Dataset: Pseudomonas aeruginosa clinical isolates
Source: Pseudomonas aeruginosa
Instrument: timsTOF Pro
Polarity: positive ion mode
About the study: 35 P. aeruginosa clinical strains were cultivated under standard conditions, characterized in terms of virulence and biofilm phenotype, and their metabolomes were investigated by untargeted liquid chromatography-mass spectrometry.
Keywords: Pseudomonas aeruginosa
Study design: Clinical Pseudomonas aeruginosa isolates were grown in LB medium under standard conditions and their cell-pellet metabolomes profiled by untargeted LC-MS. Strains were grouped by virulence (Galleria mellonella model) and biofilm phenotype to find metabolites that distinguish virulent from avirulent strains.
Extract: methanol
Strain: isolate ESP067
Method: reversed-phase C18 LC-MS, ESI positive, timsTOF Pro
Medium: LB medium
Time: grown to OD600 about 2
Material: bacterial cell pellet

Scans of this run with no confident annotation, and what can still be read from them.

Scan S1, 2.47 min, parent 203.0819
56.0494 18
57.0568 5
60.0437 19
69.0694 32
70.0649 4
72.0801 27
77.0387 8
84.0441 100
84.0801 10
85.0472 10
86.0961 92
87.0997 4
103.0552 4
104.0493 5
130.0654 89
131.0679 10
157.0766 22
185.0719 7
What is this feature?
C11H11N2O2+; most likely C11H10N2O2 as [M+H]+. No structure assigned. Estimated probability 0.74.
Annotated peaks: 185.0719 C11H9N2O+; 157.0766 C10H9N2+; 130.0654 C9H8N+; 104.0493 C7H6N+; 84.0441 C4H6NO+; 77.0387 C6H5+; 60.0437 C2H6NO+; 56.0494 C3H6N+
Candidates for C11H10N2O2 [M+H]+, with the chance of each: Vasicinone, O=c1c2ccccc2nc2n1CCC2O, p=0.15; something else, p=0.85

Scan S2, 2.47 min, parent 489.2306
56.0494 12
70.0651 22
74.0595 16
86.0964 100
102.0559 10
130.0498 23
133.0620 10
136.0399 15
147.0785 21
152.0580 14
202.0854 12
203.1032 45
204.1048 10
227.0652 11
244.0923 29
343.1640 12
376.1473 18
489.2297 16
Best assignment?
Best ion formula, uncertain: C19H33N6O9+. A better scan would help confirm this. Estimated probability 0.70.
Annotated peaks: 489.2297 C19H33N6O9+ precursor; 376.1473 C13H22N5O8+; 244.0923 C9H14N3O5+; 227.0652 C7H9N5O4+•; 152.0580 C7H8N2O2+•; 147.0785 C8H9N3+•; 136.0399 C7H6NO2+; 130.0498 C5H8NO3+; 102.0559 C4H8NO2+; 86.0964 C5H12N+; 74.0595 C3H8NO+; 70.0651 C4H8N+; 56.0494 C3H6N+

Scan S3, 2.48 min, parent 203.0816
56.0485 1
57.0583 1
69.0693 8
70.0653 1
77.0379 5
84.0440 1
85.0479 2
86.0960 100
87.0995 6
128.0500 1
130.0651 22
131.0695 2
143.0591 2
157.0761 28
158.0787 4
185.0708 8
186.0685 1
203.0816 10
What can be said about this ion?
C11H11N2O2+; most likely C11H10N2O2 as [M+H]+. No structure assigned. Some main peaks are unassigned, so the spectrum may be mixed.

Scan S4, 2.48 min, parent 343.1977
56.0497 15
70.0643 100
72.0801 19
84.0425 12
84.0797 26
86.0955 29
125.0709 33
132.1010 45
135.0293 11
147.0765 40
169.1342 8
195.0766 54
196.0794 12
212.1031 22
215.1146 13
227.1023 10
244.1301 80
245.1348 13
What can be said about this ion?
[M+H]+ of C15H26N4O5; a weak lead is Val-Pro-Gln, CC(C)C(N)C(=O)N1CCCC1C(=O)NC(CCC(N)=O)C(=O)O or something close to it. Estimated probability 0.51.
Annotated peaks: 244.1301 C10H18N3O4+; 227.1023 C10H15N2O4+; 215.1146 C8H15N4O3+; 212.1031 C9H14N3O3+; 195.0766 C9H11N2O3+; 169.1342 C9H17N2O+; 147.0765 C5H11N2O3+; 125.0709 C6H9N2O+; 72.0801 C4H10N+; 70.0643 C4H8N+; 56.0497 C3H6N+
Candidates for C15H26N4O5 [M+H]+, with the chance of each: Val-Pro-Gln, CC(C)C(N)C(=O)N1CCCC1C(=O)NC(CCC(N)=O)C(=O)O, p=0.51; something else, p=0.49

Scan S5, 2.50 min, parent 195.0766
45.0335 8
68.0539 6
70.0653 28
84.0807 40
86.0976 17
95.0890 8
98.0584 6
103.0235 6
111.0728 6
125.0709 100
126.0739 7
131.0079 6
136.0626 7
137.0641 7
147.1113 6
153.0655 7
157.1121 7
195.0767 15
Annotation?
C9H11N2O3+; most likely C9H10N2O3 as [M+H]+. No structure assigned. Estimated probability 0.83.
Annotated peaks: 195.0767 C9H11N2O3+ precursor; 153.0655 C7H9N2O2+; 125.0709 C6H9N2O+; 70.0653 C4H8N+; 45.0335 C2H5O+

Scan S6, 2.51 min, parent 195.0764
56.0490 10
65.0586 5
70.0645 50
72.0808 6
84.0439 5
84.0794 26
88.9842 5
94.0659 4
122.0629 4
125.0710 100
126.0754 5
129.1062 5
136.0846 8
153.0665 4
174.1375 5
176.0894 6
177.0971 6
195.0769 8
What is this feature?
C9H11N2O3+; most likely C9H10N2O3 as [M+H]+. No structure assigned. A better scan would help confirm this. Estimated probability 0.73.
Annotated peaks: 195.0769 C9H11N2O3+ precursor; 125.0710 C6H9N2O+; 94.0659 C6H8N+; 84.0439 C4H6NO+; 70.0645 C4H8N+; 56.0490 C3H6N+
Candidates for C9H10N2O3 [M+H]+, with the chance of each: N-(6-imino-3-methyl-2,5-dioxocyclohex-3-en-1-yl)acetamide, CC(=O)NC1C(=N)C(=O)C=C(C)C1=O, p=0.07; (3-amino-4-formamidophenyl) acetate, CC(=O)Oc1ccc(NC=O)c(N)c1, p=0.03; XK-90, CC(=O)NNc1ccc(O)c(C=O)c1, p=0.03; something else, p=0.87

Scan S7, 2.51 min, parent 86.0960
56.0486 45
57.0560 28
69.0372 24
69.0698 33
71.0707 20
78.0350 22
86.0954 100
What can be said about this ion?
Composition C5H12N+; not identified further. A better scan would help confirm this.

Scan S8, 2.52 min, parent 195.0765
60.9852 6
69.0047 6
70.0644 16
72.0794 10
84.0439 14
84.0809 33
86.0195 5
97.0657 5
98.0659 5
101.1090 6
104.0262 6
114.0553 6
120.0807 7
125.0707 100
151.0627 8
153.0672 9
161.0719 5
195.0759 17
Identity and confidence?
C9H11N2O3+; most likely C9H10N2O3 as [M+H]+. No structure assigned. Estimated probability 0.78.
Annotated peaks: 195.0759 C9H11N2O3+ precursor; 125.0707 C6H9N2O+; 120.0807 C8H10N+; 114.0553 C5H8NO2+; 97.0657 C6H9O+; 84.0439 C4H6NO+; 70.0644 C4H8N+
Candidates for C9H10N2O3 [M+H]+, with the chance of each: N-(6-imino-3-methyl-2,5-dioxocyclohex-3-en-1-yl)acetamide, CC(=O)NC1C(=N)C(=O)C=C(C)C1=O, p=0.08; (3-amino-4-formamidophenyl) acetate, CC(=O)Oc1ccc(NC=O)c(N)c1, p=0.04; XK-90, CC(=O)NNc1ccc(O)c(C=O)c1, p=0.03; something else, p=0.85

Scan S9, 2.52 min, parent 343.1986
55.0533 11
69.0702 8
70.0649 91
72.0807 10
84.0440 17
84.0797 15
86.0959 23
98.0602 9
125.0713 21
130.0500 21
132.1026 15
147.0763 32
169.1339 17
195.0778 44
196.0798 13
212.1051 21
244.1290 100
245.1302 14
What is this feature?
[M+H]+ of C15H26N4O5; a weak lead is Val-Pro-Gln, CC(C)C(N)C(=O)N1CCCC1C(=O)NC(CCC(N)=O)C(=O)O or something close to it. Estimated probability 0.52.
Annotated peaks: 244.1290 C10H18N3O4+; 169.1339 C9H17N2O+; 147.0763 C5H11N2O3+; 132.1026 C6H14NO2+; 130.0500 C5H8NO3+; 125.0713 C6H9N2O+; 98.0602 C5H8NO+; 86.0959 C5H12N+; 84.0440 C4H6NO+; 72.0807 C4H10N+; 70.0649 C4H8N+; 69.0702 C5H9+; 55.0533 C4H7+
Candidates for C15H26N4O5 [M+H]+, with the chance of each: Val-Pro-Gln, CC(C)C(N)C(=O)N1CCCC1C(=O)NC(CCC(N)=O)C(=O)O, p=0.52; something else, p=0.48

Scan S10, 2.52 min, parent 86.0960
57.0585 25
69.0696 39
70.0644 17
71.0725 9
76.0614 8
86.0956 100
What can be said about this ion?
C5H12N+; most likely C5H11N as [M+H]+. No structure assigned. Estimated probability 0.82.
Annotated peaks: 86.0956 C5H12N+ precursor; 70.0644 C4H8N+; 69.0696 C5H9+
Candidates for C5H11N [M+H]+, with the chance of each: Piperidine, C1CCNCC1, p=0.43; Cyclopentylamine, NC1CCCC1, p=0.05; something else, p=0.52

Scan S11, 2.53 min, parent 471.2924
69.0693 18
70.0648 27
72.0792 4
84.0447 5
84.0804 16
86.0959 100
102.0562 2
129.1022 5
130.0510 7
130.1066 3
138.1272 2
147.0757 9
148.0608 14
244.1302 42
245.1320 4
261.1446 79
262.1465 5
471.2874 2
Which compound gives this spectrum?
C21H39N6O6+; most likely C21H38N6O6 as [M+H]+. No structure assigned. Likely class: Carboxylic acids and derivatives. A better scan would help confirm this. Estimated probability 0.93.
Annotated peaks: 471.2874 C21H39N6O6+ precursor; 261.1446 C11H21N2O5+; 244.1302 C10H18N3O4+; 148.0608 C5H10NO4+; 147.0757 C5H11N2O3+; 129.1022 C6H13N2O+; 86.0959 C5H12N+; 84.0804 C5H10N+; 84.0447 C4H6NO+; 70.0648 C4H8N+; 69.0693 C5H9+
Candidates for C21H38N6O6 [M+H]+, with the chance of each: CC(C)C(NC(=O)C(N)CCCCN)C(=O)N1CCCC1C(=O)NC(CCC(N)=O)C(=O)O (in silico), p=0.18; something else, p=0.82

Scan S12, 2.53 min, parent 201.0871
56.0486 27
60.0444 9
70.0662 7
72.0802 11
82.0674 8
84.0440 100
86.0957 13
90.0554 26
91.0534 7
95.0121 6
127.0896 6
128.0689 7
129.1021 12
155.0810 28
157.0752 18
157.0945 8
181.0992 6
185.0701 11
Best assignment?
C8H13N2O4+; most likely C8H12N2O4 as [M+H]+. No structure assigned. Likely class: Carboxylic acids and derivatives. Estimated probability 0.84.
Annotated peaks: 155.0810 C7H11N2O2+; 129.1021 C6H13N2O+; 95.0121 C5H3O2+; 91.0534 C7H7+; 90.0554 C3H8NO2+; 86.0957 C5H12N+; 84.0440 C4H6NO+; 72.0802 C4H10N+; 70.0662 C4H8N+; 60.0444 C2H6NO+; 56.0486 C3H6N+
Candidates for C8H12N2O4 [M+H]+, with the chance of each: 2-[[(2S)-5-oxopyrrolidine-2-carbonyl]amino]propanoic acid, CC(NC(=O)C1CCC(=O)N1)C(=O)O, p=0.33; something else, p=0.67

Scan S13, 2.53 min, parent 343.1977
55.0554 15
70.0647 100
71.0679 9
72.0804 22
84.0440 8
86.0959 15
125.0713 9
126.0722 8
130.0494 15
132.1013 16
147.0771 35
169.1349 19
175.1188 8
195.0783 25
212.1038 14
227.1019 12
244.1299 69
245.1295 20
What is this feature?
[M+H]+ of C15H26N4O5; a weak lead is Val-Pro-Gln, CC(C)C(N)C(=O)N1CCCC1C(=O)NC(CCC(N)=O)C(=O)O or something close to it. Estimated probability 0.51.
Annotated peaks: 245.1295 C14H17N2O2+; 244.1299 C10H18N3O4+; 227.1019 C10H15N2O4+; 212.1038 C9H14N3O3+; 195.0783 C12H9N3+•; 175.1188 C6H15N4O2+; 147.0771 C5H11N2O3+; 132.1013 C6H14NO2+; 130.0494 C5H8NO3+; 125.0713 C6H9N2O+; 86.0959 C5H12N+; 84.0440 C4H6NO+; 72.0804 C4H10N+; 70.0647 C4H8N+
Candidates for C15H26N4O5 [M+H]+, with the chance of each: Val-Pro-Gln, CC(C)C(N)C(=O)N1CCCC1C(=O)NC(CCC(N)=O)C(=O)O, p=0.51; something else, p=0.49

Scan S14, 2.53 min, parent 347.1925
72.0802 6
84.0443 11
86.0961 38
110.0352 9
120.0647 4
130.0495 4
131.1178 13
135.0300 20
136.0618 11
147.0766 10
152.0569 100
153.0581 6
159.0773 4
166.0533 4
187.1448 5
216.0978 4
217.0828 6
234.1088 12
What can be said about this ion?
C14H27N4O6+; most likely C14H26N4O6 as [M+H]+. No structure assigned.

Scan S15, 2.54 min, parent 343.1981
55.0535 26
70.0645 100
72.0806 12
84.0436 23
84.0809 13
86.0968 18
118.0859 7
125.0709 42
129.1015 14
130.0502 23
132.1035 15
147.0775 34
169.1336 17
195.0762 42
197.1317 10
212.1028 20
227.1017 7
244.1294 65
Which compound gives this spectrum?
[M+H]+ of C15H26N4O5; a weak lead is Val-Pro-Gln, CC(C)C(N)C(=O)N1CCCC1C(=O)NC(CCC(N)=O)C(=O)O or something close to it. Estimated probability 0.51.
Annotated peaks: 244.1294 C10H18N3O4+; 212.1028 C9H14N3O3+; 195.0762 C9H11N2O3+; 169.1336 C9H17N2O+; 147.0775 C5H11N2O3+; 130.0502 C5H8NO3+; 129.1015 C6H13N2O+; 125.0709 C6H9N2O+; 118.0859 C5H12NO2+; 86.0968 C5H12N+; 84.0809 C5H10N+; 84.0436 C4H6NO+; 72.0806 C4H10N+; 70.0645 C4H8N+; 55.0535 C4H7+
Candidates for C15H26N4O5 [M+H]+, with the chance of each: Val-Pro-Gln, CC(C)C(N)C(=O)N1CCCC1C(=O)NC(CCC(N)=O)C(=O)O, p=0.51; something else, p=0.49

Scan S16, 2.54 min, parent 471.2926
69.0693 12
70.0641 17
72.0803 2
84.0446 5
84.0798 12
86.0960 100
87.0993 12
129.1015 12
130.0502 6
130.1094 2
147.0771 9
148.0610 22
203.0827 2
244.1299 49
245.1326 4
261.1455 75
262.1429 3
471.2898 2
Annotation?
C21H39N6O6+; most likely C21H38N6O6 as [M+H]+. No structure assigned. Likely class: Carboxylic acids and derivatives. A better scan would help confirm this. Estimated probability 0.93.
Annotated peaks: 471.2898 C21H39N6O6+ precursor; 261.1455 C11H21N2O5+; 244.1299 C10H18N3O4+; 147.0771 C5H11N2O3+; 130.0502 C5H8NO3+; 129.1015 C6H13N2O+; 86.0960 C5H12N+; 84.0446 C4H6NO+; 69.0693 C5H9+
Candidates for C21H38N6O6 [M+H]+, with the chance of each: CC(C)C(NC(=O)C(N)CCCCN)C(=O)N1CCCC1C(=O)NC(CCC(N)=O)C(=O)O (in silico), p=0.18; something else, p=0.82

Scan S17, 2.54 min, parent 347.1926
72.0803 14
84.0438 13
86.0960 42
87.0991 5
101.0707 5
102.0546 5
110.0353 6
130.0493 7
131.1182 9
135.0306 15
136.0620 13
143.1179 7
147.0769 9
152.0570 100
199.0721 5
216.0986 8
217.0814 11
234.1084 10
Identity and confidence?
C14H27N4O6+; most likely C14H26N4O6 as [M+H]+. No structure assigned.

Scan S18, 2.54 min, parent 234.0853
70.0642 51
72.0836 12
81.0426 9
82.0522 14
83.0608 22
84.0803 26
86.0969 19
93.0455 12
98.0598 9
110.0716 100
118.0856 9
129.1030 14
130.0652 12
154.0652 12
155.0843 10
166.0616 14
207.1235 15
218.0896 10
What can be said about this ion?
C9H13N3NaO3+; most likely C9H13N3O3 as [M+Na]+. No structure assigned. Another ion of the same compound would help confirm this. Estimated probability 0.80.
Annotated peaks: 166.0616 C7H8N3O2+; 129.1030 C6H13N2O+; 118.0856 C5H12NO2+; 110.0716 C5H8N3+; 98.0598 C5H8NO+; 93.0455 C5H5N2+; 86.0969 C5H12N+; 84.0803 C5H10N+; 83.0608 C4H7N2+; 81.0426 C2H6N2Na+; 70.0642 C4H8N+

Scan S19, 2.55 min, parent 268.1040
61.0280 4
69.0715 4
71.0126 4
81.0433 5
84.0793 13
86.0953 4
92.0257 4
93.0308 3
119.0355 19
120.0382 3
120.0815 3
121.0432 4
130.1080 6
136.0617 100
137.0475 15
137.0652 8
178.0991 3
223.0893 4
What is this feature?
[M+H]+ of C10H13N5O4; best candidate, uncertain: Adenosine, Nc1ncnc2c1ncn2C1OC(CO)C(O)C1O. Likely class: Purine nucleosides. Estimated probability 0.64.
Annotated peaks: 137.0475 C7H7NO2+•; 136.0617 C5H6N5+; 119.0355 C5H3N4+
Candidates for C10H13N5O4 [M+H]+, with the chance of each: Adenosine, Nc1ncnc2c1ncn2C1OC(CO)C(O)C1O, p=0.64; something else, p=0.36

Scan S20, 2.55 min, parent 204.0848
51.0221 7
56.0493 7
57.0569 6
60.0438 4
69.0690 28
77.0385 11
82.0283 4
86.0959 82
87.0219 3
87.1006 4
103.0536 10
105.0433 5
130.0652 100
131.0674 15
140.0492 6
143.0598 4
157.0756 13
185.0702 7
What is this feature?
Composition C11H11N2O2+; not identified further. What was isolated is the M+1 isotope of that ion. Estimated probability 0.98.

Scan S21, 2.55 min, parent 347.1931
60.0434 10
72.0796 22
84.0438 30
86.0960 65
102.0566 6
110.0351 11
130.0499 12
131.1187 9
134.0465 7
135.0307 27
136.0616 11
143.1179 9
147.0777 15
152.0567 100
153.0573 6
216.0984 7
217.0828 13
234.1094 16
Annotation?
C14H27N4O6+; most likely C14H26N4O6 as [M+H]+. No structure assigned. Estimated probability 0.92.
Annotated peaks: 234.1094 C8H16N3O5+; 217.0828 C8H13N2O5+; 216.0984 C8H14N3O4+; 143.1179 C7H15N2O+; 135.0307 C5H3N4O+; 131.1187 C6H15N2O+; 130.0499 C5H8NO3+; 110.0351 C4H4N3O+; 86.0960 C5H12N+; 84.0438 C4H6NO+
Candidates for C14H26N4O6 [M+H]+, with the chance of each: Ile-Ser-Gln, CCC(C)C(N)C(=O)NC(CO)C(=O)NC(CCC(N)=O)C(=O)O, p=0.16; something else, p=0.84

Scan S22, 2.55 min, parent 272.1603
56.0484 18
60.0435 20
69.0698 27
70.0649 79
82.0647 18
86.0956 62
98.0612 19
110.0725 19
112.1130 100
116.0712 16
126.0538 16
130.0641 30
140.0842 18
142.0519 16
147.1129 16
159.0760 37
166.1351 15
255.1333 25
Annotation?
Best ion formula, uncertain: C12H22N3O4+. Estimated probability 0.81.
Annotated peaks: 255.1333 C12H19N2O4+; 159.0760 C6H11N2O3+; 147.1129 C6H15N2O2+; 142.0519 C9H6N2+•; 116.0712 C5H10NO2+; 112.1130 C7H14N+; 86.0956 C5H12N+; 82.0647 C5H8N+; 70.0649 C4H8N+; 69.0698 C5H9+; 60.0435 C2H6NO+

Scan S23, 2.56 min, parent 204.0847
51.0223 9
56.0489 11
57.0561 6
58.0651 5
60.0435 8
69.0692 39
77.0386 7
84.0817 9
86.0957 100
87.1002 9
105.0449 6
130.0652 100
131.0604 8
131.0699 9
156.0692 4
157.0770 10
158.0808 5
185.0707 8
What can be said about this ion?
Composition C11H11N2O2+; not identified further. What was isolated is the M+1 isotope of that ion.

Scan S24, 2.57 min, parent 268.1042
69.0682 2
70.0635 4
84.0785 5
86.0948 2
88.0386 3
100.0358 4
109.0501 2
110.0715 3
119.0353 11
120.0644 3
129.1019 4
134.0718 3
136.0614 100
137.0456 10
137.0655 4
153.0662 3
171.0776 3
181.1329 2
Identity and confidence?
[M+H]+ of C10H13N5O4; best candidate, uncertain: Adenosine, Nc1ncnc2c1ncn2C1OC(CO)C(O)C1O. Likely class: Purine nucleosides. Estimated probability 0.66.
Annotated peaks: 137.0456 C5H5N4O+; 136.0614 C5H6N5+; 119.0353 C5H3N4+
Candidates for C10H13N5O4 [M+H]+, with the chance of each: Adenosine, Nc1ncnc2c1ncn2C1OC(CO)C(O)C1O, p=0.66; something else, p=0.34

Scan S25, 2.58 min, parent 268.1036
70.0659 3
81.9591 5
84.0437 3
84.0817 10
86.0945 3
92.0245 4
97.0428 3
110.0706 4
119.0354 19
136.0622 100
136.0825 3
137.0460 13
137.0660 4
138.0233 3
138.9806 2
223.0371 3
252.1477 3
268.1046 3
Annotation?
[M+H]+ of C10H13N5O4; best candidate, uncertain: Adenosine, Nc1ncnc2c1ncn2C1OC(CO)C(O)C1O. Likely class: Purine nucleosides. Estimated probability 0.66.
Annotated peaks: 268.1046 C10H14N5O4+ precursor; 137.0460 C5H5N4O+; 136.0622 C5H6N5+; 119.0354 C5H3N4+; 84.0817 C5H10N+
Candidates for C10H13N5O4 [M+H]+, with the chance of each: Adenosine, Nc1ncnc2c1ncn2C1OC(CO)C(O)C1O, p=0.66; something else, p=0.34
